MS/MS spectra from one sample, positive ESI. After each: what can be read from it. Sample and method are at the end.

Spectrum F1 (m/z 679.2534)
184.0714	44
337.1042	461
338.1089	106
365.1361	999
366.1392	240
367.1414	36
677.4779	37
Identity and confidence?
Tentative formulas, best first: C40H39O10+, score 0.17. Elutes at 7.8 min.

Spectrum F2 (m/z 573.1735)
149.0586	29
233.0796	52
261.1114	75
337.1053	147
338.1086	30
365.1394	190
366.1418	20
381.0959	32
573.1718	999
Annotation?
Ion C30H30NaO10+, likely [M+Na]+ of C30H30O10; structure open. A better scan would help confirm this. Confidence 0.71. Elutes at 6.7 min.
Structure candidates for C30H30O10 [M+Na]+, most likely first: O=C(OCCOCCOC(=O)c1ccccc1C(=O)OCCOCCOC(=O)c1ccccc1)c1ccccc1 (in silico), p=13% | none of these, p=87%

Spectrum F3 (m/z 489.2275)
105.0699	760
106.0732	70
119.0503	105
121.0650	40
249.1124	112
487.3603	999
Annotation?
Best ion formula, uncertain: C30H33O6+. Another ion of the same compound would help confirm this. Elutes at 7.7 min.

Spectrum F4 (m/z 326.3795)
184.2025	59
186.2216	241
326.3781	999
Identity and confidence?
[M]+ of C22H48N; a weak lead is Didecyl-dimethylammonium, CCCCCCCCCC[N+](C)(C)CCCCCCCCCC or something close to it. Likely class: Organonitrogen compounds. A better scan would help confirm this. Confidence 0.67. Elutes at 7.9 min.
Peaks: 186.2216 = C12H28N+ | 326.3781 = C22H48N+ (precursor)
Structure candidates for C22H48N [M]+, most likely first: Didecyl-dimethylammonium, CCCCCCCCCC[N+](C)(C)CCCCCCCCCC, p=67% | none of these, p=33%

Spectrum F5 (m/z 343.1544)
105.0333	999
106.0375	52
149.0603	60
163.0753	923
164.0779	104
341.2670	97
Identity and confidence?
[M+H]+ of C20H22O5; best candidate, uncertain: Di(propylene glycol) dibenzoate, CC(COCC(C)OC(=O)c1ccccc1)OC(=O)c1ccccc1. Likely class: Benzene and substituted derivatives. Confidence 0.60. Elutes at 7.4 min.
Peaks: 105.0333 = C7H5O+ | 149.0603 = C9H9O2+ | 163.0753 = C10H11O2+
Structure candidates for C20H22O5 [M+H]+, most likely first: Di(propylene glycol) dibenzoate, CC(COCC(C)OC(=O)c1ccccc1)OC(=O)c1ccccc1, p=60% | 2-(2-benzoyloxypropoxy)propyl benzoate, CC(COC(=O)c1ccccc1)OCC(C)OC(=O)c1ccccc1, p=11% | 3-(3-benzoyloxypropoxy)propyl benzoate, O=C(OCCCOCCCOC(=O)c1ccccc1)c1ccccc1, p=10% | 2-(1-benzoyloxypropan-2-yloxy)propyl benzoate, CC(COC(=O)c1ccccc1)OC(C)COC(=O)c1ccccc1, p=9% | none of these, p=10%

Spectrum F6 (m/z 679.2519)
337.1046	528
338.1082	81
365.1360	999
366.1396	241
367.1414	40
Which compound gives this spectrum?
Tentative formulas, best first: C40H39O10+, score 0.14. Elutes at 6.0 min.

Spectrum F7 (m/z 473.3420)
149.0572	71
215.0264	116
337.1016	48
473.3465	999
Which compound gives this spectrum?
Best ion formula, uncertain: C26H49O7+. A better scan would help confirm this. Elutes at 7.3 min.

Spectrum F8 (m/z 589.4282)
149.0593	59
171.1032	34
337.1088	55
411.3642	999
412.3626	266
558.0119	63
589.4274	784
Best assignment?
Best ion formula, uncertain: C30H62NaO9+. Another ion of the same compound would help confirm this. Confidence 0.65. Elutes at 8.0 min.

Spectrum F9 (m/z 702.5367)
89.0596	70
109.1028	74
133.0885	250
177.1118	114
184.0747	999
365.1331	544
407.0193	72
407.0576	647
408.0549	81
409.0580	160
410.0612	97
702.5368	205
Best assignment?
Small ions: 109.1028 C8H13+, 89.0596 C4H9O2+. Elutes at 7.3 min.

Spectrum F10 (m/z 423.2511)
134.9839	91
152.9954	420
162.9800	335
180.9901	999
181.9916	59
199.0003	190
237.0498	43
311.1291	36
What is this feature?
[M+H]+ of C20H39O7P; best candidate, uncertain: dibutyl 2-dibutoxyphosphorylbutanedioate, CCCCOC(=O)CC(C(=O)OCCCC)P(=O)(OCCCC)OCCCC. A better scan would help confirm this. Confidence 0.58. Elutes at 7.5 min.
Peaks: 134.9839 = C3H4O4P+ | 152.9954 = C3H6O5P+ | 162.9800 = C4H4O5P+ | 180.9901 = C4H6O6P+ | 199.0003 = C4H8O7P+
Structure candidates for C20H39O7P [M+H]+, most likely first: dibutyl 2-dibutoxyphosphorylbutanedioate, CCCCOC(=O)CC(C(=O)OCCCC)P(=O)(OCCCC)OCCCC, p=58% | none of these, p=42%

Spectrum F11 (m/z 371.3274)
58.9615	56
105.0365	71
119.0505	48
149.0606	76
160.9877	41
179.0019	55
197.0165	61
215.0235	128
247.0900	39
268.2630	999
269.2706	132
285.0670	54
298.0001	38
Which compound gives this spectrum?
Composition C21H43N2O3+; not identified further. Likely class: Carboxylic acids and derivatives. A better scan would help confirm this. Confidence 0.96. Elutes at 5.9 min.
Peaks: 119.0505 = C8H7O+ | 149.0606 = C9H9O2+ | 268.2630 = C17H34NO+

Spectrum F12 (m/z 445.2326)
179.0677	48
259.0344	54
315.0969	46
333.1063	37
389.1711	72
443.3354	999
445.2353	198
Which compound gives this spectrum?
Best ion formula, uncertain: C20H39NaO7P+. Some main peaks are unassigned, so the spectrum may be mixed. Elutes at 7.5 min.

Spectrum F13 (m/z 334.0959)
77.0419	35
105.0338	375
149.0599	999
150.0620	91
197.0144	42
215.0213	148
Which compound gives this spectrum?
No annotation. Elutes at 7.6 min.

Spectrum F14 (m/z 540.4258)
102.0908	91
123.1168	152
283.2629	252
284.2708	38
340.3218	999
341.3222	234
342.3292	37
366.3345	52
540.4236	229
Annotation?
Ion C31H58NO6+, likely [M+H]+ of C31H57NO6; structure open. Likely class: Fatty Acyls. Confidence 0.81. Elutes at 7.8 min.
Peaks: 102.0908 = C5H12NO+ | 123.1168 = C9H15+ | 283.2629 = C18H35O2+ | 340.3218 = C21H42NO2+ | 366.3345 = C23H44NO2+ | 540.4236 = C31H58NO6+ (precursor)
Structure candidates for C31H57NO6 [M+H]+, most likely first: CCCCCCCCCCCCCCCC(=O)OCCN1C(C)(C)CC(OC(=O)CCC(=O)O)CC1(C)C (in silico), p=23% | none of these, p=77%

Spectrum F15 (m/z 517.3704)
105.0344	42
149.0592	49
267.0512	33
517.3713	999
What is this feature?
[M+Na]+ of C26H54O8; a weak lead is Dodecylheptaglycol, CCCCCCCCCCCCOCCOCCOCCOCCOCCOCCOCCO or something close to it. A better scan would help confirm this. Confidence 0.56. Elutes at 7.3 min.
Peaks: 105.0344 = C7H5O+ | 517.3713 = C26H54NaO8+ (precursor)
Structure candidates for C26H54O8 [M+Na]+, most likely first: Dodecylheptaglycol, CCCCCCCCCCCCOCCOCCOCCOCCOCCOCCOCCO, p=56% | none of these, p=44%

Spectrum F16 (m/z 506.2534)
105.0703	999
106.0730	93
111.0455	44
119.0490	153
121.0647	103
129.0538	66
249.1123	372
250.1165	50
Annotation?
[M+NH4]+ of C30H32O6; a weak lead is Cc1ccc(C2OCC(C3OC(c4ccc(C)cc4)OC4COC(c5ccc(C)cc5)OC43)O2)cc1 or something close to it. Confidence 0.51. Elutes at 7.7 min.
Peaks: 105.0703 = C8H9+ | 111.0455 = C6H7O2+ | 119.0490 = C8H7O+ | 121.0647 = C8H9O+ | 129.0538 = C6H9O3+ | 249.1123 = C14H17O4+
Structure candidates for C30H32O6 [M+NH4]+, most likely first: Cc1ccc(C2OCC(C3OC(c4ccc(C)cc4)OC4COC(c5ccc(C)cc5)OC43)O2)cc1, p=19% | none of these, p=81%

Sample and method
Instrument: maXis
Method: C18 RP-UPLC maXis Impact positive mode
Run type: blank
Keywords: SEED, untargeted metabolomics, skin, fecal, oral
